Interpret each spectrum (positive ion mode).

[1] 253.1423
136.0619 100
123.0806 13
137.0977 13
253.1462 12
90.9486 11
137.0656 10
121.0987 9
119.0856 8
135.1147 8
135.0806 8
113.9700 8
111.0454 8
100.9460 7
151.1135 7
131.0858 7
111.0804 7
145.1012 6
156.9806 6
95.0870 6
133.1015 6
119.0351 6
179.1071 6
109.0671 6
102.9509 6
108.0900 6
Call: Fragments with one fitting formula: 133.1015 C10H13+, 131.0858 C10H11+, 119.0856 C9H11+, 95.0870 C7H11+. No confident formula. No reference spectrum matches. It comes off at 0.3 min.

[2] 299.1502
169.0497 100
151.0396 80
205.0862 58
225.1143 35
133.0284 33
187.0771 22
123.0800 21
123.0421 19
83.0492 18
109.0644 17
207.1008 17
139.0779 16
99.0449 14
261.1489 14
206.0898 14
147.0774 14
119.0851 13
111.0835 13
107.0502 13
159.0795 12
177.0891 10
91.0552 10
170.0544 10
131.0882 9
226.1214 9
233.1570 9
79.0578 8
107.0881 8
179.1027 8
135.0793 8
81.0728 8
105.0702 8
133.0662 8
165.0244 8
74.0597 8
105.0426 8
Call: Tentative composition C15H23O6+. A better scan would help confirm this. It comes off at 3.0 min.
Peak assignments: m/z 225.1143 C12H17O4+; m/z 207.1008 C12H15O3+; m/z 205.0862 C12H13O3+; m/z 187.0771 C12H11O2+; m/z 169.0497 C8H9O4+; m/z 151.0396 C8H7O3+; m/z 133.0662 C9H9O+; m/z 133.0284 C8H5O2+; m/z 119.0851 C9H11+; m/z 109.0644 C7H9O+; m/z 107.0502 C7H7O+; m/z 105.0702 C8H9+; m/z 99.0449 C5H7O2+; m/z 91.0552 C7H7+; m/z 83.0492 C5H7O+

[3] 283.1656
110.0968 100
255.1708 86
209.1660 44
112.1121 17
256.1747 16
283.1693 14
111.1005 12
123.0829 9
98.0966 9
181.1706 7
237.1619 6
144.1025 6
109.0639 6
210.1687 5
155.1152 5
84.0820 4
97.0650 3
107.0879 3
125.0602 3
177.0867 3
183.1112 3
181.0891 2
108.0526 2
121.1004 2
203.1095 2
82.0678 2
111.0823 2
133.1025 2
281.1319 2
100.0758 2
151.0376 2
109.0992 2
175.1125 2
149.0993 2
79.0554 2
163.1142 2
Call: Likely formula C14H22N2O4 ([M+H]+, ion C14H23N2O4+). It comes off at 3.6 min.
Peak assignments: m/z 283.1693 C14H23N2O4+ (precursor); m/z 255.1708 C13H23N2O3+; m/z 237.1619 C13H21N2O2+; m/z 209.1660 C12H21N2O+; m/z 181.1706 C11H21N2+; m/z 144.1025 C7H14NO2+; m/z 112.1121 C7H14N+; m/z 110.0968 C7H12N+; m/z 98.0966 C6H12N+; m/z 84.0820 C5H10N+

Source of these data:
Sample origin: Subramaniula flavipila
Instrument: impact HD
Preparation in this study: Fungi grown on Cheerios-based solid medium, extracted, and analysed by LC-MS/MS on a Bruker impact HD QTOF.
Material: fungal culture extract
Medium: Cheerios-based medium
Dataset: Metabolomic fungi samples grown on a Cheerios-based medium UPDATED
Tags: Metabolomic, fungi, Microbes, Cheerios
